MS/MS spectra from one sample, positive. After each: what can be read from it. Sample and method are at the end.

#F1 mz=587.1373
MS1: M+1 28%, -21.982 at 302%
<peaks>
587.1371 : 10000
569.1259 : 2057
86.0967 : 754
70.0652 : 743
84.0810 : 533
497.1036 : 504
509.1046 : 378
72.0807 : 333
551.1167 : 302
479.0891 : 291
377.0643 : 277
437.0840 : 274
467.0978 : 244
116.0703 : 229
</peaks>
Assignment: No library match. Formula: undetermined. Neutral losses: H2O to 569.1259, 2 H2O to 551.1167. Fragments with one fitting formula: 116.0703 C5H10NO2+, 86.0967 C5H12N+, 84.0810 C5H10N+, 72.0807 C4H10N+, 70.0652 C4H8N+. Possible markers: 86.0967 (leucine or isoleucine immonium), 84.0810 (lysine or pipecolate immonium), 70.0652 (proline immonium). tR 7.1 min. Energy setting: 30.

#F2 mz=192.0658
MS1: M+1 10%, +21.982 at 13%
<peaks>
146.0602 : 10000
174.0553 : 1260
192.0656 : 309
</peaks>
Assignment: Tentatively (2-oxo-2,3-dihydro-1H-indol-3-yl)acetic acid, O=C(O)CC1C(O)=Nc2ccccc21 (C10H9NO3, [M+H]+). Class: Indoles and derivatives. tR 7.2 min. Energy setting: 30.
Structure candidates for C10H9NO3 [M+H]+, most likely first: (2-oxo-2,3-dihydro-1H-indol-3-yl)acetic acid, O=C(O)CC1C(O)=Nc2ccccc21: 0.52; 5-hydroxyindole-3-acetic acid, O=C(O)Cc1c[nH]c2ccc(O)cc12: 0.03; not listed: 0.45
Annotated peaks: 146.0602 = C9H8NO+ (loss of CH2O2); 174.0553 = C10H8NO2+ (loss of H2O); 192.0656 = precursor

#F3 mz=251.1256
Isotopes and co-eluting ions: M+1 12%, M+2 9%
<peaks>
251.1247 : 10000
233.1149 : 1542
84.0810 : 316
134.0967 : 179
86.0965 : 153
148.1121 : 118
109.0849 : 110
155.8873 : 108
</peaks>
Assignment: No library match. Formula: undetermined. Neutral losses: H2O to 233.1149. Fragments with one fitting formula: 148.1121 C10H14N+, 134.0967 C9H12N+, 86.0965 C5H12N+, 84.0810 C5H10N+. Possible markers: 84.0810 (lysine or pipecolate immonium). tR 7.2 min. Energy setting: 30.

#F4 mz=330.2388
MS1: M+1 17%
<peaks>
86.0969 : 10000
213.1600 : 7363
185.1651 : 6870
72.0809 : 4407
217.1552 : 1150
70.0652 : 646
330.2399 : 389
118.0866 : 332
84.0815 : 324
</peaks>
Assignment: C16H32N3O4+; most likely C16H31N3O4 as [M+H]+. No structure assigned. tR 7.2 min. Energy setting: 30.
Structure candidates for C16H31N3O4 [M+H]+, most likely first: Leu-Val-Val, CC(C)CC(N)C(=O)NC(C(=O)NC(C(=O)O)C(C)C)C(C)C: 0.11; Ile-Val-Val, CCC(C)C(N)C(=O)NC(C(=O)NC(C(=O)O)C(C)C)C(C)C: 0.05; Val-Ile-Val, CCC(C)C(NC(=O)C(N)C(C)C)C(=O)NC(C(=O)O)C(C)C: 0.05; Val-Leu-Val, CC(C)CC(NC(=O)C(N)C(C)C)C(=O)NC(C(=O)O)C(C)C: 0.03; not listed: 0.76
Annotated peaks: 70.0652 = C4H8N+; 72.0809 = C4H10N+; 86.0969 = C5H12N+; 185.1651 = C10H21N2O+; 213.1600 = C11H21N2O2+; 217.1552 = C10H21N2O3+; 330.2399 = precursor

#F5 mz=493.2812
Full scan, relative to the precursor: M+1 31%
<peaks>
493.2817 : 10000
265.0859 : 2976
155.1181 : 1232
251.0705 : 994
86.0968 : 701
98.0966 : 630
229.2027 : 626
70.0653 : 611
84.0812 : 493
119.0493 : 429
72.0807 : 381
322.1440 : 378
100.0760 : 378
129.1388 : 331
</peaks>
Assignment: [M+H]+ of C28H36N4O4; a weak lead is O=C1C2c3cc(ccc3OC2c2ccc(O)cc2)C2CC(O)=NCCCN1CCCCNCCCN2 or something close to it. tR 7.2 min. Energy setting: 30.
Structure candidates for C28H36N4O4 [M+H]+, most likely first: O=C1C2c3cc(ccc3OC2c2ccc(O)cc2)C2CC(O)=NCCCN1CCCCNCCCN2: 0.35; O=C1CC2NCCCNCCCCN(CCCN1)C(=O)C=Cc1ccc(O)c(c1)Oc1ccc2cc1: 0.12; O=C1CC2NCCCNCCCCN(CCCN1)C(=O)C1c3c(cccc32)OC1c1ccc(O)cc1: 0.11; O=C1CC2NCCCCNCCCN(CCCN1)C(=O)C1c3cc2ccc3OC1c1ccc(O)cc1: 0.06; not listed: 0.36
Annotated peaks: 70.0653 = C4H8N+; 72.0807 = C4H10N+; 84.0812 = C5H10N+; 86.0968 = C5H12N+; 98.0966 = C6H12N+; 100.0760 = C5H10NO+; 119.0493 = C8H7O+; 129.1388 = C7H17N2+; 155.1181 = C8H15N2O+; 229.2027 = C11H25N4O+; 251.0705 = C16H11O3+; 265.0859 = C17H13O3+; 322.1440 = C20H20NO3+; 493.2817 = precursor

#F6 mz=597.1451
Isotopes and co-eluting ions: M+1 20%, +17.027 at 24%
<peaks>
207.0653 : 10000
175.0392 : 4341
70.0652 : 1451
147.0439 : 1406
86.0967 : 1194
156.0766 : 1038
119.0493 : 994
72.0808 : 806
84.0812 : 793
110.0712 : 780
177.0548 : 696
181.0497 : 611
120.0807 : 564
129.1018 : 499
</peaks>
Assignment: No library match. Formula: undetermined. Fragments with one fitting formula: 156.0766 C6H10N3O2+, 120.0807 C8H10N+, 110.0712 C5H8N3+, 86.0967 C5H12N+, 84.0812 C5H10N+, 72.0808 C4H10N+, 70.0652 C4H8N+. tR 7.2 min. Energy setting: 30.

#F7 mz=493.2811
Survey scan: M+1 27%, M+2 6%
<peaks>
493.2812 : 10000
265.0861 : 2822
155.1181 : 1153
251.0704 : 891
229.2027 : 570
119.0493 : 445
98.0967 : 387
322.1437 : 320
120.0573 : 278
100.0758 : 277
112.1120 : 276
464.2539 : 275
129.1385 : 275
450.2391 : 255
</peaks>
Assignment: [M+H]+ of C28H36N4O4; a weak lead is O=C1C2c3cc(ccc3OC2c2ccc(O)cc2)C2CC(O)=NCCCN1CCCCNCCCN2 or something close to it. Class: 2-arylbenzofuran flavonoids. tR 7.3 min. Energy setting: 30.
Structure candidates for C28H36N4O4 [M+H]+, most likely first: O=C1C2c3cc(ccc3OC2c2ccc(O)cc2)C2CC(O)=NCCCN1CCCCNCCCN2: 0.35; O=C1CC2NCCCNCCCCN(CCCN1)C(=O)C=Cc1ccc(O)c(c1)Oc1ccc2cc1: 0.12; O=C1CC2NCCCNCCCCN(CCCN1)C(=O)C1c3c(cccc32)OC1c1ccc(O)cc1: 0.11; O=C1CC2NCCCCNCCCN(CCCN1)C(=O)C1c3cc2ccc3OC1c1ccc(O)cc1: 0.06; not listed: 0.36
Annotated peaks: 98.0967 = C6H12N+; 100.0758 = C5H10NO+; 112.1120 = C7H14N+; 119.0493 = C8H7O+; 129.1385 = C7H17N2+; 155.1181 = C8H15N2O+; 229.2027 = C11H25N4O+; 251.0704 = C16H11O3+; 265.0861 = C17H13O3+; 322.1437 = C20H20NO3+; 450.2391 = C26H32N3O4+ (loss of C2H5N); 464.2539 = C27H34N3O4+ (loss of CH3N); 493.2812 = precursor

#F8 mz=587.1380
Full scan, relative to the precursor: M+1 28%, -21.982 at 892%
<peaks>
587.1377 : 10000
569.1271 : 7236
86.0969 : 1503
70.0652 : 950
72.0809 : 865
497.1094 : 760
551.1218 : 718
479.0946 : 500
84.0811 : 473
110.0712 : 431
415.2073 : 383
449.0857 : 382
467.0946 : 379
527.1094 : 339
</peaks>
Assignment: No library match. Formula: undetermined. Neutral losses: H2O to 569.1271. Fragments with one fitting formula: 110.0712 C5H8N3+, 86.0969 C5H12N+, 84.0811 C5H10N+, 72.0809 C4H10N+, 70.0652 C4H8N+. Possible markers: 86.0969 (leucine or isoleucine immonium). tR 7.3 min. Energy setting: 30.

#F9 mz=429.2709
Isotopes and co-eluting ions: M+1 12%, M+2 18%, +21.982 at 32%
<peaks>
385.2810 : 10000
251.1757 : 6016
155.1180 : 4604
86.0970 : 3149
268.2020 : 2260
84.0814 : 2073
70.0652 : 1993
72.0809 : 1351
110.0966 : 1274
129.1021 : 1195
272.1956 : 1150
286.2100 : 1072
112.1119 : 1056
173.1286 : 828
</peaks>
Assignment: C20H37N4O6+; most likely C20H36N4O6 as [M+H]+. No structure assigned. tR 7.3 min. Energy setting: 30.
Annotated peaks: 70.0652 = C4H8N+; 72.0809 = C4H10N+; 84.0814 = C5H10N+; 86.0970 = C5H12N+; 110.0966 = C7H12N+; 112.1119 = C7H14N+; 129.1021 = C6H13N2O+; 155.1180 = C8H15N2O+; 173.1286 = C8H17N2O2+; 251.1757 = C14H23N2O2+; 268.2020 = C14H26N3O2+; 385.2810 = C19H37N4O4+ (loss of CO2)

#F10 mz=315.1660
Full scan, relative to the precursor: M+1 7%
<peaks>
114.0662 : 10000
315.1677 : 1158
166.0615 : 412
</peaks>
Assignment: C13H23N4O5+; most likely C13H22N4O5 as [M+H]+. No structure assigned. tR 7.3 min. Energy setting: 30.
Annotated peaks: 114.0662 = C4H8N3O+; 166.0615 = C7H8N3O2+; 315.1677 = precursor

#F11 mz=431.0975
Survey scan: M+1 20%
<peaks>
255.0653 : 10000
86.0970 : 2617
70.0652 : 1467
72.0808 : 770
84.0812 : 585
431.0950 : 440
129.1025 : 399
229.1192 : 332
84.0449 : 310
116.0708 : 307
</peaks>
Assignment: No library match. Ranked ion formulas (unconfirmed): C15H20N4O9P+ (score 0.16, explains 88%). Neutral losses: C6H8O6 to 255.0653. Fragments with one fitting formula: 86.0970 C5H12N+, 84.0812 C5H10N+, 72.0808 C4H10N+, 70.0652 C4H8N+. Possible markers: 86.0970 (leucine or isoleucine immonium). tR 7.3 min. Energy setting: 30.

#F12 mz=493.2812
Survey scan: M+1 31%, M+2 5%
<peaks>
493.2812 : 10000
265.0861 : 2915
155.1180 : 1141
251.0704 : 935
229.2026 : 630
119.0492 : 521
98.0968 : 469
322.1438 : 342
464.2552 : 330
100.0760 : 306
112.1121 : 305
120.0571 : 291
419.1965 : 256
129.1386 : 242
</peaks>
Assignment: [M+H]+ of C28H36N4O4; a weak lead is O=C1C2c3cc(ccc3OC2c2ccc(O)cc2)C2CC(O)=NCCCN1CCCCNCCCN2 or something close to it. Class: 2-arylbenzofuran flavonoids. tR 7.3 min. Energy setting: 30.
Structure candidates for C28H36N4O4 [M+H]+, most likely first: O=C1C2c3cc(ccc3OC2c2ccc(O)cc2)C2CC(O)=NCCCN1CCCCNCCCN2: 0.35; O=C1CC2NCCCNCCCCN(CCCN1)C(=O)C=Cc1ccc(O)c(c1)Oc1ccc2cc1: 0.12; O=C1CC2NCCCNCCCCN(CCCN1)C(=O)C1c3c(cccc32)OC1c1ccc(O)cc1: 0.11; O=C1CC2NCCCCNCCCN(CCCN1)C(=O)C1c3cc2ccc3OC1c1ccc(O)cc1: 0.06; not listed: 0.36
Annotated peaks: 98.0968 = C6H12N+; 100.0760 = C5H10NO+; 112.1121 = C7H14N+; 119.0492 = C8H7O+; 129.1386 = C7H17N2+; 155.1180 = C8H15N2O+; 229.2026 = C11H25N4O+; 251.0704 = C16H11O3+; 265.0861 = C17H13O3+; 322.1438 = C20H20NO3+; 419.1965 = C25H27N2O4+ (loss of C3H10N2); 464.2552 = C27H34N3O4+ (loss of CH3N); 493.2812 = precursor

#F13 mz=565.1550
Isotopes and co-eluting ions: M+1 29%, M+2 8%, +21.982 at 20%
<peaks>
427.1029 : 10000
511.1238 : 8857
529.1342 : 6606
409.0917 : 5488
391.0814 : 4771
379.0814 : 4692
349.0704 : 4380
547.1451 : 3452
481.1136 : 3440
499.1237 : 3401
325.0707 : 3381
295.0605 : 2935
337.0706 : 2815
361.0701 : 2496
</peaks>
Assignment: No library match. Formula: undetermined. Neutral losses: H2O to 547.1451, 2 H2O to 529.1342, 3 H2O to 511.1238. tR 7.4 min. Energy setting: 30.

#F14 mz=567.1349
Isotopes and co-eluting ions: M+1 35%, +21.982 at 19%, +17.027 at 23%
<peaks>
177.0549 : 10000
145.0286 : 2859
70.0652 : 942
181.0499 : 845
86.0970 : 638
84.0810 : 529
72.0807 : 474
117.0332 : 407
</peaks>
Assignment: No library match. Formula: undetermined. Fragments with one fitting formula: 86.0970 C5H12N+, 84.0810 C5H10N+, 70.0652 C4H8N+. tR 7.4 min. Energy setting: 30.

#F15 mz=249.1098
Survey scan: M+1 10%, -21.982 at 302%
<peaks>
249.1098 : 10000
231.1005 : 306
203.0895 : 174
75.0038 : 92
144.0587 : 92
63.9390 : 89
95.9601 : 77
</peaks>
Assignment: Ion formula probably C12H18NaO4+. tR 7.4 min. Energy setting: 30.

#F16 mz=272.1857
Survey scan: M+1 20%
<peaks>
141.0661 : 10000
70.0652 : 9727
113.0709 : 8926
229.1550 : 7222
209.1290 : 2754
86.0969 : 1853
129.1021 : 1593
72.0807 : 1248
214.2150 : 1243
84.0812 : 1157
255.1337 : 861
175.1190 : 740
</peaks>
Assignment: Ion formula probably C14H26NO4+. This spectrum alone may not be enough to confirm it. Some main peaks are unassigned, so the spectrum may be mixed. tR 7.4 min. Energy setting: 30.

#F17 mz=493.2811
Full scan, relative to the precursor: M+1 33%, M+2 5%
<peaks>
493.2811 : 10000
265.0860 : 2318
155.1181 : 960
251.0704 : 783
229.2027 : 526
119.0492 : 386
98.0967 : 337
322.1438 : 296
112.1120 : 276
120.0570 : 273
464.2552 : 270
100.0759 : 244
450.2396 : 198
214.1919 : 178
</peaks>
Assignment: [M+H]+ of C28H36N4O4; a weak lead is O=C1C2c3cc(ccc3OC2c2ccc(O)cc2)C2CC(O)=NCCCN1CCCCNCCCN2 or something close to it. Class: 2-arylbenzofuran flavonoids. tR 7.4 min. Energy setting: 30.
Structure candidates for C28H36N4O4 [M+H]+, most likely first: O=C1C2c3cc(ccc3OC2c2ccc(O)cc2)C2CC(O)=NCCCN1CCCCNCCCN2: 0.35; O=C1CC2NCCCNCCCCN(CCCN1)C(=O)C=Cc1ccc(O)c(c1)Oc1ccc2cc1: 0.12; O=C1CC2NCCCNCCCCN(CCCN1)C(=O)C1c3c(cccc32)OC1c1ccc(O)cc1: 0.11; O=C1CC2NCCCCNCCCN(CCCN1)C(=O)C1c3cc2ccc3OC1c1ccc(O)cc1: 0.06; not listed: 0.36
Annotated peaks: 98.0967 = C6H12N+; 100.0759 = C5H10NO+; 112.1120 = C7H14N+; 119.0492 = C8H7O+; 120.0570 = C8H8O+•; 155.1181 = C8H15N2O+; 214.1919 = C11H24N3O+; 229.2027 = C11H25N4O+; 251.0704 = C16H11O3+; 265.0860 = C17H13O3+; 322.1438 = C20H20NO3+; 450.2396 = C26H32N3O4+ (loss of C2H5N); 464.2552 = C27H34N3O4+ (loss of CH3N); 493.2811 = precursor

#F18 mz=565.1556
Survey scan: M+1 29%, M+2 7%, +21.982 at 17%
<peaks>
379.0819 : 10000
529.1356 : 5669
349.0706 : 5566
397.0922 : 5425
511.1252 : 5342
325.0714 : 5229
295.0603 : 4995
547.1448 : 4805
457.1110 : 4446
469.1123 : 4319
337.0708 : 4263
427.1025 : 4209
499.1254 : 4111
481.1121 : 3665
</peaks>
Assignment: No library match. Formula: undetermined. Neutral losses: H2O to 547.1448, 2 H2O to 529.1356, 3 H2O to 511.1252. tR 7.4 min. Energy setting: 30.

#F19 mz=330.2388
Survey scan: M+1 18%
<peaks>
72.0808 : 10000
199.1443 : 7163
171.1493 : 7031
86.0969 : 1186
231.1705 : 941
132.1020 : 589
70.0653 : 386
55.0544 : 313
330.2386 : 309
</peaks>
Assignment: C16H32N3O4+; most likely C16H31N3O4 as [M+H]+. No structure assigned. tR 7.5 min. Energy setting: 30.
Structure candidates for C16H31N3O4 [M+H]+, most likely first: Val-Val-Leu, CC(C)CC(NC(=O)C(NC(=O)C(N)C(C)C)C(C)C)C(=O)O: 0.29; Val-Val-Ile, CCC(C)C(NC(=O)C(NC(=O)C(N)C(C)C)C(C)C)C(=O)O: 0.18; not listed: 0.53
Annotated peaks: 72.0808 = C4H10N+; 86.0969 = C5H12N+; 132.1020 = C6H14NO2+; 171.1493 = C9H19N2O+; 199.1443 = C10H19N2O2+; 231.1705 = C11H23N2O3+ (loss of C5H9NO); 330.2386 = precursor

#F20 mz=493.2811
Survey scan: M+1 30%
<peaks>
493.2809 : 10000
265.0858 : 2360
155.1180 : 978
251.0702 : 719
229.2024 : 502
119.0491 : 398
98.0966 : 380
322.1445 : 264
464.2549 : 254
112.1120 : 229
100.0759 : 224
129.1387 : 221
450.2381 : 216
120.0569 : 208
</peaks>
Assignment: [M+H]+ of C28H36N4O4; a weak lead is O=C1C2c3cc(ccc3OC2c2ccc(O)cc2)C2CC(O)=NCCCN1CCCCNCCCN2 or something close to it. Class: 2-arylbenzofuran flavonoids. tR 7.6 min. Energy setting: 30.
Structure candidates for C28H36N4O4 [M+H]+, most likely first: O=C1C2c3cc(ccc3OC2c2ccc(O)cc2)C2CC(O)=NCCCN1CCCCNCCCN2: 0.35; O=C1CC2NCCCNCCCCN(CCCN1)C(=O)C=Cc1ccc(O)c(c1)Oc1ccc2cc1: 0.12; O=C1CC2NCCCNCCCCN(CCCN1)C(=O)C1c3c(cccc32)OC1c1ccc(O)cc1: 0.11; O=C1CC2NCCCCNCCCN(CCCN1)C(=O)C1c3cc2ccc3OC1c1ccc(O)cc1: 0.06; not listed: 0.36
Annotated peaks: 98.0966 = C6H12N+; 100.0759 = C5H10NO+; 112.1120 = C7H14N+; 119.0491 = C8H7O+; 129.1387 = C7H17N2+; 155.1180 = C8H15N2O+; 229.2024 = C11H25N4O+; 251.0702 = C16H11O3+; 265.0858 = C17H13O3+; 322.1445 = C20H20NO3+; 450.2381 = C26H32N3O4+ (loss of C2H5N); 464.2549 = C27H34N3O4+ (loss of CH3N); 493.2809 = precursor

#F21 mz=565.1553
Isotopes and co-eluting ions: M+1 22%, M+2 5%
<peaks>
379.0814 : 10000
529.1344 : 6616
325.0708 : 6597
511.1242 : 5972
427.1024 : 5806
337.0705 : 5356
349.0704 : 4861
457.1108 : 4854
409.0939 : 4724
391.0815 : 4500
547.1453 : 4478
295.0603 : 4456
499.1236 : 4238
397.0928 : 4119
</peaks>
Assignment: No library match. Formula: undetermined. Neutral losses: H2O to 547.1453, 2 H2O to 529.1344, 3 H2O to 511.1242. tR 7.6 min. Energy setting: 30.

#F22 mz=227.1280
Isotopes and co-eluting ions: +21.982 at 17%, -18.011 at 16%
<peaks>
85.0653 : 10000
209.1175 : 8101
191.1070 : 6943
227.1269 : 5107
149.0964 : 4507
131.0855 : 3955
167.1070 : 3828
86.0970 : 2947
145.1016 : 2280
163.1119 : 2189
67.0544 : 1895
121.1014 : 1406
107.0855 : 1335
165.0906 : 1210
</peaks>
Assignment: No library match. Formula: undetermined. Neutral losses: H2O to 209.1175, 2 H2O to 191.1070, C2H4O2 to 167.1070, CH2O2 + H2O to 163.1119. Fragments with one fitting formula: 167.1070 C10H15O2+, 163.1119 C11H15O+, 149.0964 C10H13O+, 121.1014 C9H13+, 107.0855 C8H11+, 86.0970 C5H12N+, 85.0653 C5H9O+, 67.0544 C5H7+. Possible markers: 86.0970 (leucine or isoleucine immonium). tR 7.6 min. Energy setting: 30.

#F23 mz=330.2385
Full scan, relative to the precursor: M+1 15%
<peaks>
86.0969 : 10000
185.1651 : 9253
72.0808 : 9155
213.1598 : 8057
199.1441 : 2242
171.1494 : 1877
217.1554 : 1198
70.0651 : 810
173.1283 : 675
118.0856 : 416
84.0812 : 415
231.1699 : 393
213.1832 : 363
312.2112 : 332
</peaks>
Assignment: [M+H]+ of C16H31N3O4; a weak lead is Val-Val-Ile, CCC(C)C(NC(=O)C(NC(=O)C(N)C(C)C)C(C)C)C(=O)O or something close to it. Class: Polypeptides. tR 7.6 min. Energy setting: 30.
Structure candidates for C16H31N3O4 [M+H]+, most likely first: Val-Val-Ile, CCC(C)C(NC(=O)C(NC(=O)C(N)C(C)C)C(C)C)C(=O)O: 0.21; Val-Ile-Val, CCC(C)C(NC(=O)C(N)C(C)C)C(=O)NC(C(=O)O)C(C)C: 0.13; not listed: 0.66
Annotated peaks: 70.0651 = C4H8N+; 72.0808 = C4H10N+; 84.0812 = C5H10N+; 86.0969 = C5H12N+; 118.0856 = C5H12NO2+; 171.1494 = C9H19N2O+; 173.1283 = C8H17N2O2+; 185.1651 = C10H21N2O+; 199.1441 = C10H19N2O2+; 213.1598 = C11H21N2O2+; 217.1554 = C10H21N2O3+

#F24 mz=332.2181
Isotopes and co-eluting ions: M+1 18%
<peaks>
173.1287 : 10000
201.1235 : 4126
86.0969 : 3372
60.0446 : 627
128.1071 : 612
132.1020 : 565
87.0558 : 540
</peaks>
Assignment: [M+H]+ of C15H29N3O5; a weak lead is Ser-Ile-Leu, CCC(C)C(NC(=O)C(N)CO)C(=O)NC(CC(C)C)C(=O)O or something close to it. Class: Carboxylic acids and derivatives. tR 7.6 min. Energy setting: 30.
Structure candidates for C15H29N3O5 [M+H]+, most likely first: Ser-Ile-Ile, CCC(C)C(NC(=O)C(NC(=O)C(N)CO)C(C)CC)C(=O)O: 0.16; Ser-Ile-Leu, CCC(C)C(NC(=O)C(N)CO)C(=O)NC(CC(C)C)C(=O)O: 0.10; Ser-Leu-Leu, CC(C)CC(NC(=O)C(CC(C)C)NC(=O)C(N)CO)C(=O)O: 0.04; Ser-Leu-Ile, CCC(C)C(NC(=O)C(CC(C)C)NC(=O)C(N)CO)C(=O)O: 0.04; not listed: 0.66
Annotated peaks: 60.0446 = C2H6NO+; 86.0969 = C5H12N+; 87.0558 = C3H7N2O+; 128.1071 = C7H14NO+; 132.1020 = C6H14NO2+; 173.1287 = C8H17N2O2+; 201.1235 = C9H17N2O3+

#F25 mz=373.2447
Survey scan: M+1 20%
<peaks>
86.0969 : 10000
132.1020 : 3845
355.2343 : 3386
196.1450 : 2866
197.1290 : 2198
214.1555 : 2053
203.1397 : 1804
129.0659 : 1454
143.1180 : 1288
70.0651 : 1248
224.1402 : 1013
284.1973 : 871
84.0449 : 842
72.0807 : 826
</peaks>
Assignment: [M+H]+ of C17H32N4O5; a weak lead is Gln-Leu-Ile, CCC(C)C(NC(=O)C(CC(C)C)NC(=O)C(N)CCC(N)=O)C(=O)O or something close to it. tR 7.6 min. Energy setting: 30.
Structure candidates for C17H32N4O5 [M+H]+, most likely first: Gln-Ile-Leu, CCC(C)C(NC(=O)C(N)CCC(N)=O)C(=O)NC(CC(C)C)C(=O)O: 0.08; Gln-Leu-Ile, CCC(C)C(NC(=O)C(CC(C)C)NC(=O)C(N)CCC(N)=O)C(=O)O: 0.05; Gln-Leu-Leu, CC(C)CC(NC(=O)C(CC(C)C)NC(=O)C(N)CCC(N)=O)C(=O)O: 0.05; not listed: 0.82
Annotated peaks: 70.0651 = C4H8N+; 72.0807 = C4H10N+; 84.0449 = C4H6NO+; 86.0969 = C5H12N+; 129.0659 = C5H9N2O2+; 132.1020 = C6H14NO2+; 143.1180 = C7H15N2O+; 196.1450 = C10H18N3O+; 197.1290 = C10H17N2O2+; 203.1397 = C9H19N2O3+; 214.1555 = C10H20N3O2+; 224.1402 = C11H18N3O2+; 284.1973 = C14H26N3O3+ (loss of C3H7NO2); 355.2343 = C17H31N4O4+ (loss of H2O)

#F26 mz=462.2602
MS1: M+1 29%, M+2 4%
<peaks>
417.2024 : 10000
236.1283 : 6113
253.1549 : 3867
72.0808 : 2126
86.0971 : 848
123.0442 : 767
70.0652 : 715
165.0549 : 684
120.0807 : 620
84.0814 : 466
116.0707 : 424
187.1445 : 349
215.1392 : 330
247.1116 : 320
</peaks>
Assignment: Ion formula probably C24H36N3O6+. tR 7.6 min. Energy setting: 30.
Annotated peaks: 70.0652 = C4H8N+; 72.0808 = C4H10N+; 84.0814 = C5H10N+; 86.0971 = C5H12N+; 116.0707 = C5H10NO2+; 120.0807 = C8H10N+; 123.0442 = C7H7O2+; 165.0549 = C9H9O3+; 236.1283 = C13H18NO3+; 253.1549 = C13H21N2O3+; 417.2024 = C22H29N2O6+ (loss of C2H7N)

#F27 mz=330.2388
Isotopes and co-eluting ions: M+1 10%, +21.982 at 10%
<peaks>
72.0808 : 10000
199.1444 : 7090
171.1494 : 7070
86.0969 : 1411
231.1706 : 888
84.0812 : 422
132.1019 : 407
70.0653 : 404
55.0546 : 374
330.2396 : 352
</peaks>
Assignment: C16H32N3O4+; most likely C16H31N3O4 as [M+H]+. No structure assigned. tR 7.7 min. Energy setting: 30.
Structure candidates for C16H31N3O4 [M+H]+, most likely first: Val-Val-Leu, CC(C)CC(NC(=O)C(NC(=O)C(N)C(C)C)C(C)C)C(=O)O: 0.29; Val-Val-Ile, CCC(C)C(NC(=O)C(NC(=O)C(N)C(C)C)C(C)C)C(=O)O: 0.18; not listed: 0.53
Annotated peaks: 70.0653 = C4H8N+; 72.0808 = C4H10N+; 84.0812 = C5H10N+; 86.0969 = C5H12N+; 132.1019 = C6H14NO2+; 171.1494 = C9H19N2O+; 199.1444 = C10H19N2O2+; 231.1706 = C11H23N2O3+ (loss of C5H9NO); 330.2396 = precursor

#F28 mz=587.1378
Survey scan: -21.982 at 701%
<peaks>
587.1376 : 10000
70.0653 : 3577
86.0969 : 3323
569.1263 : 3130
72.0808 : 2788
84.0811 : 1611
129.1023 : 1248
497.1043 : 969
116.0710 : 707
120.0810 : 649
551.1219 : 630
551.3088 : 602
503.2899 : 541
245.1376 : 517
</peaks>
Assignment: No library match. Formula: undetermined. Fragments with one fitting formula: 129.1023 C6H13N2O+, 120.0810 C8H10N+, 116.0710 C5H10NO2+, 86.0969 C5H12N+, 84.0811 C5H10N+, 72.0808 C4H10N+, 70.0653 C4H8N+. Possible markers: 120.0810 (phenylalanine immonium), 86.0969 (leucine or isoleucine immonium), 84.0811 (lysine or pipecolate immonium). tR 7.7 min. Energy setting: 30.

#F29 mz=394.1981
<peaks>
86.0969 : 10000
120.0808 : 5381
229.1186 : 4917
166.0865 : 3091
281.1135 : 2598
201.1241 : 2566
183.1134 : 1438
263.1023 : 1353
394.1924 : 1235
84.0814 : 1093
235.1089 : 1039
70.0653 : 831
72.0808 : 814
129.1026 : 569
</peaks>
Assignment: C19H28N3O6+; most likely C19H27N3O6 as [M+H]+. No structure assigned. tR 7.7 min. Energy setting: 30.
Structure candidates for C19H27N3O6 [M+H]+, most likely first: Ile-Asp-Phe, CCC(C)C(N)C(=O)NC(CC(=O)O)C(=O)NC(Cc1ccccc1)C(=O)O: 0.30; Leu-Asp-Phe, CC(C)CC(N)C(=O)NC(CC(=O)O)C(=O)NC(Cc1ccccc1)C(=O)O: 0.12; not listed: 0.58
Annotated peaks: 70.0653 = C4H8N+; 72.0808 = C4H10N+; 84.0814 = C5H10N+; 86.0969 = C5H12N+; 120.0808 = C8H10N+; 129.1026 = C6H13N2O+; 166.0865 = C9H12NO2+; 183.1134 = C9H15N2O2+; 201.1241 = C9H17N2O3+; 229.1186 = C10H17N2O4+; 235.1089 = C12H15N2O3+; 263.1023 = C13H15N2O4+; 281.1135 = C13H17N2O5+

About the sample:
Instrument: Thermo Q Exactive Orbitrap
Run type: pooled QC
Run details: chromatography: Reversed phase; Thermo Hypersil GOLD aQ (100 x 2.1mm,1.9um); material: Feces
Study: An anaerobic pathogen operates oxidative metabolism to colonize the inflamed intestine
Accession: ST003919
